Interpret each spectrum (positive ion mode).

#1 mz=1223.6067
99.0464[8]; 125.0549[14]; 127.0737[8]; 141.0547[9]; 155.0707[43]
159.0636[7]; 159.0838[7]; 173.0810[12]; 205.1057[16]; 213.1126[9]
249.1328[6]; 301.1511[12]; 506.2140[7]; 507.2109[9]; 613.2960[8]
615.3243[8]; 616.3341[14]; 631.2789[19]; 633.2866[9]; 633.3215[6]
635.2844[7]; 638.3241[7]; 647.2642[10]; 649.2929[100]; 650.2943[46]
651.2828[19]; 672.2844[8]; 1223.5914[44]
Tentative composition C58H95O27+. Much of the strong signal is not assigned to this ion. RT 584 s.

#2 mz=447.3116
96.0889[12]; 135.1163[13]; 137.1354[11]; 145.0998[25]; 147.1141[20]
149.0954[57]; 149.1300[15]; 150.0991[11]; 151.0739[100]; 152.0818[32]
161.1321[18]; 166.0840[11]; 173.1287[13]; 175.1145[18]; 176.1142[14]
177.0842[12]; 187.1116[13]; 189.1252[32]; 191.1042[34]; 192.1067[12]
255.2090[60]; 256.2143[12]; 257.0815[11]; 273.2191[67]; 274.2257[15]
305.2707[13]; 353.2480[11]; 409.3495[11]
Tentative composition C27H43O5+. RT 586 s.
Annotated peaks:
  135.1163 C10H15+
  145.0998 C11H13+
  149.0954 C10H13O+
  151.0739 C9H11O2+
  161.1321 C12H17+
  187.1116 C13H15O+
  255.2090 C19H27+
  273.2191 C19H29O+
  305.2707 C17H37O4+
  353.2480 C24H33O2+ (C3H10O3 lost)
Chance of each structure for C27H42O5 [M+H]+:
  CC1COC2(OC3CC4C5CCC6CC(O)CCC6(C)C5CCC4(C)C3C2C)C(O)C1=O, p=14%
  other, p=86%

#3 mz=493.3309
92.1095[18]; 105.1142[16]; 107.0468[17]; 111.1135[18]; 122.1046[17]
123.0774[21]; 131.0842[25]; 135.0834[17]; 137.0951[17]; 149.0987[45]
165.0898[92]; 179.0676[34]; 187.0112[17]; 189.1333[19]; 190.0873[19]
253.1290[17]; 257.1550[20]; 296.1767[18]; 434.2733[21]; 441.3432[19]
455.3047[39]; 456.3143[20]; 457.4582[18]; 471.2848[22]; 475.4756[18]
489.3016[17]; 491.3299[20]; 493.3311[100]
The ion is C30H46NaO4+. Another ion of the same compound would help confirm this. Much of the strong signal is not assigned to this ion. RT 593 s.

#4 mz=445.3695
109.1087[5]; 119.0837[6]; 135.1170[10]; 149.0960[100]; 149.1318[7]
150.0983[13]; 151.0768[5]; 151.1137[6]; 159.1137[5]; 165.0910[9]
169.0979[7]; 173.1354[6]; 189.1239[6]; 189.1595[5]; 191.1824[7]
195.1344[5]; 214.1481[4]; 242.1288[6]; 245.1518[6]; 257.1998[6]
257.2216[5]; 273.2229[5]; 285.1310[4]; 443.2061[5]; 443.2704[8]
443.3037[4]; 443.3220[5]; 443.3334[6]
Tentative composition C29H49O3+. RT 599 s.
Annotated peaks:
  135.1170 C10H15+
  149.0960 C10H13O+
  149.1318 C11H17+
  165.0910 C10H13O2+
  245.1518 C16H21O2+
  273.2229 C19H29O+

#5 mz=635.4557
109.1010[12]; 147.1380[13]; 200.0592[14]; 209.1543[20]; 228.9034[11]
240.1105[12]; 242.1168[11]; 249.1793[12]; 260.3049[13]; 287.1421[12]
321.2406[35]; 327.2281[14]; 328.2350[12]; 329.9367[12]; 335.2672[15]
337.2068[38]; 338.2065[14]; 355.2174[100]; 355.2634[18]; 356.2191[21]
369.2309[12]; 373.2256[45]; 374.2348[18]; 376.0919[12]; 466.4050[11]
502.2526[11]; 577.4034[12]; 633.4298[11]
By mass alone: 147.1380 C8H19O2+, 109.1010 C8H13+. RT 648 s.

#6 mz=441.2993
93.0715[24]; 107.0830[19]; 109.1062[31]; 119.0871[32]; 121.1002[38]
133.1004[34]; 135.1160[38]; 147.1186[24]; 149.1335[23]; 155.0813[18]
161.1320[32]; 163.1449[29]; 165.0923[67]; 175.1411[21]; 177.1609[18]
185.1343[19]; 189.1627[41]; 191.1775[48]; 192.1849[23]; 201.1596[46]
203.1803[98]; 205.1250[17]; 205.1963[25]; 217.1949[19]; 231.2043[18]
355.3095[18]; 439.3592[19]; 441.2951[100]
Tentative composition C26H42NaO4+. Another ion of the same compound would help confirm this. RT 697 s.
Annotated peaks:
  121.1002 C9H13+
  133.1004 C10H13+
  135.1160 C10H15+
  149.1335 C11H17+
  161.1320 C12H17+
  165.0923 C10H13O2+
  203.1803 C15H23+
  205.1963 C15H25+
  217.1949 C16H25+
  441.2951 C26H42NaO4+ (precursor)

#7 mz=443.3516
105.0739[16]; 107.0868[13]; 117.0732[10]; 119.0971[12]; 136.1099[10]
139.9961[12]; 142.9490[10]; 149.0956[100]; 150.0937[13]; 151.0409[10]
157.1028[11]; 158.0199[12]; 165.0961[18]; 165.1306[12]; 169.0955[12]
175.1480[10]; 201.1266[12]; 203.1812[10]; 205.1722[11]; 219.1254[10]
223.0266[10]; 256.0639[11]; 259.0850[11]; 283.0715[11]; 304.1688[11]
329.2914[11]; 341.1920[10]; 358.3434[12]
Tentative composition C29H47O3+. Much of the strong signal is not assigned to this ion. RT 720 s.

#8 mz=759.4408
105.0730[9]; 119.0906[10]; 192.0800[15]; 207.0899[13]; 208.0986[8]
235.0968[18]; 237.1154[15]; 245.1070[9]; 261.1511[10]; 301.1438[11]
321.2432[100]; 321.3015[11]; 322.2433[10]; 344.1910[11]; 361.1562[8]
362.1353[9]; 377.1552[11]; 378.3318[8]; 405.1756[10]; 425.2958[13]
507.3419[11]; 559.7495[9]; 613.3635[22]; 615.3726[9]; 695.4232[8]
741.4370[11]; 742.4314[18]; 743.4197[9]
No confident match or formula. RT 724 s.

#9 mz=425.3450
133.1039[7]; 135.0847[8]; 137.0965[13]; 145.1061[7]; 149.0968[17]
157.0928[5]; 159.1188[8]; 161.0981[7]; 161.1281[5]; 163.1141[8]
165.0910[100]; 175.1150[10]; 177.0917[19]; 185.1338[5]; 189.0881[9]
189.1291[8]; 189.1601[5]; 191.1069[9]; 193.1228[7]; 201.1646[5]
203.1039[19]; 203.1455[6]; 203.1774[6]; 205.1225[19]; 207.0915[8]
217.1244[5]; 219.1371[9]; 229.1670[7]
Tentative formulas, best first: C26H49O2S+ (score 0.71, explains 78%). Assuming C26H49O2S+: peaks explained: 217.1244 C11H21O2S+, 203.1774 C15H23+, 203.1455 C11H23OS+, 201.1646 C15H21+, 193.1228 C12H17O2+, 189.1291 C10H21OS+, 185.1338 C14H17+, 175.1150 C9H19OS+, 165.0910 C10H13O2+, 163.1141 C8H19OS+, 161.0981 C8H17OS+, 159.1188 C9H19S+, 149.0968 C10H13O+, 137.0965 C9H13O+, 135.0847 C6H15OS+, 133.1039 C7H17S+. RT 731 s.

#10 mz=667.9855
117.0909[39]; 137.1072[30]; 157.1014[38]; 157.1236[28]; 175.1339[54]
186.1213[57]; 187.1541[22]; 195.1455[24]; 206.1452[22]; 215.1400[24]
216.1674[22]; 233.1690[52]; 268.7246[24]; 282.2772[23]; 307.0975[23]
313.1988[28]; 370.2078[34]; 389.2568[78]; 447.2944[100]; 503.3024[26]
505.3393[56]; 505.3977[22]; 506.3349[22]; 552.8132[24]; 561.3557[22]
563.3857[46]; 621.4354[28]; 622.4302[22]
By mass alone: 157.1236 C9H17O2+, 157.1014 C12H13+, 137.1072 C8H13N2+. RT 756 s.

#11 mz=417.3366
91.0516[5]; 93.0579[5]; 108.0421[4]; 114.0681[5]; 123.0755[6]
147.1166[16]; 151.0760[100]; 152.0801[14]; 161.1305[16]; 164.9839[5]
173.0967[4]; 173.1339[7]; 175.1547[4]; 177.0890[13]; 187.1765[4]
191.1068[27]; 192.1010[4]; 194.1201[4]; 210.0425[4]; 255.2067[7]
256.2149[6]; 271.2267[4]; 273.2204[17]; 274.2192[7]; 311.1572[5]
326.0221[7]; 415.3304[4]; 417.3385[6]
The ion is C27H45O3+. A better scan would help confirm this. RT 768 s.
Annotated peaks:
  147.1166 C11H15+
  151.0760 C9H11O2+
  173.0967 C12H13O+
  191.1068 C12H15O2+
  271.2267 C16H31O3+
  273.2204 C19H29O+
  417.3385 C27H45O3+ (precursor)
Chance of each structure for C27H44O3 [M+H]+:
  Tigogenin, CC1CCC2(OC1)OC1CC3C4CCC5CC(O)CCC5(C)C4CCC3(C)C1C2C, p=21%
  CC1=C(CCC(C)CO)OC2CC3C4CCC5CC(O)CCC5(C)C4CCC3(C)C12, p=15%
  CC1CCC2(OC1)OC1CC3C4CCC5CCC(O)CC5(C)C4CCC3(C)C1C2C, p=6%
  CC1CCC2(OC1)OC1CC3C4CCC5CCCCC5(C)C4CC(O)C3(C)C1C2C, p=5%
  CC1COC2(CC3C(CC4C5CCC6CC(O)CCC6(C)C5CCC34C)O2)C(C)C1, p=3%
  other, p=50%

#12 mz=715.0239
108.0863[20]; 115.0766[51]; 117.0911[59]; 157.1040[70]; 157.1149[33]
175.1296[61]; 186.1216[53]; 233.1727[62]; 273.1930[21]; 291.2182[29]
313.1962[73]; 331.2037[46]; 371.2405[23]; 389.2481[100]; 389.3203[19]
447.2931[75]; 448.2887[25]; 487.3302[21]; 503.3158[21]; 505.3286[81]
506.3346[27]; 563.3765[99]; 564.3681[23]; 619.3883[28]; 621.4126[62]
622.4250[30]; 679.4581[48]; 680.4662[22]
By mass alone: 115.0766 C6H11O2+. RT 788 s.

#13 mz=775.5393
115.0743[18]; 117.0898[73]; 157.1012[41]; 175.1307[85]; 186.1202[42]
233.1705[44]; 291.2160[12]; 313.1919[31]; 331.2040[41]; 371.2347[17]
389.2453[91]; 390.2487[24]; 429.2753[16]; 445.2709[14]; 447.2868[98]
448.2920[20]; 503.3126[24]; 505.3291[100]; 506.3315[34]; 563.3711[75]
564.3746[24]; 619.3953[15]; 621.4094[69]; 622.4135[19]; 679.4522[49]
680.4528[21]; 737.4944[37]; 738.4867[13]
By mass alone: 157.1012 C12H13+. RT 822 s.

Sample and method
Organisms in the study include: Homo sapiens, Rattus norvegicus
MS platform: maXis
Preparation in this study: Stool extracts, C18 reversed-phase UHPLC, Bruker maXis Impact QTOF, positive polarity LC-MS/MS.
Material: stool
Method: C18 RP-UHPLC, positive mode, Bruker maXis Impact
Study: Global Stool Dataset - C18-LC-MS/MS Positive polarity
Tags: Stool
